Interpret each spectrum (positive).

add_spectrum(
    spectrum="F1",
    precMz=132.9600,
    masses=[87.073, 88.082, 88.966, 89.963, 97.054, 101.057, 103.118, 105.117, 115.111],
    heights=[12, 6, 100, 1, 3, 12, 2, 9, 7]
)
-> Likely inorganic or metal-containing ion. A better scan would help confirm this. Estimated probability 0.78. It comes off at 47 s.

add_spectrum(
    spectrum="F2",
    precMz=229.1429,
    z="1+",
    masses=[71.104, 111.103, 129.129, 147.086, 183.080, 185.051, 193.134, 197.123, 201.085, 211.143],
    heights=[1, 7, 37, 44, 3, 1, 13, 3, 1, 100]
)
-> Ion formula probably C12H21O4+. A better scan would help confirm this. Much of the strong signal is not assigned to this ion. It comes off at 46 s.

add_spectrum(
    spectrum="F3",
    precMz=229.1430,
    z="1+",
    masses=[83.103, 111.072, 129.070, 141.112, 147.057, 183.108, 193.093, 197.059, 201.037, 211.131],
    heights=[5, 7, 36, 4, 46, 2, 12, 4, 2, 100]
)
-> Ion formula probably C12H21O4+. A better scan would help confirm this. Estimated probability 0.87. It comes off at 47 s.
Annotated peaks: 211.131: C12H19O3+ (H2O lost); 129.070: C10H9+

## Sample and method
Species: Homo sapiens
Acquired on: LTQ Orbitrap Velos (Thermo Scientific)
Preparation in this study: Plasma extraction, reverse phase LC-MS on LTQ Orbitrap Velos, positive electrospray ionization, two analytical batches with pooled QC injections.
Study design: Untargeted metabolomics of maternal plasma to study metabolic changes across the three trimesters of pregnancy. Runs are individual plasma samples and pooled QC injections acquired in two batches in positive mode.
Material: maternal plasma
Project: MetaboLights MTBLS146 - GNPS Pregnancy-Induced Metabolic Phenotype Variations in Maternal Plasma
Tags: Homo sapiens
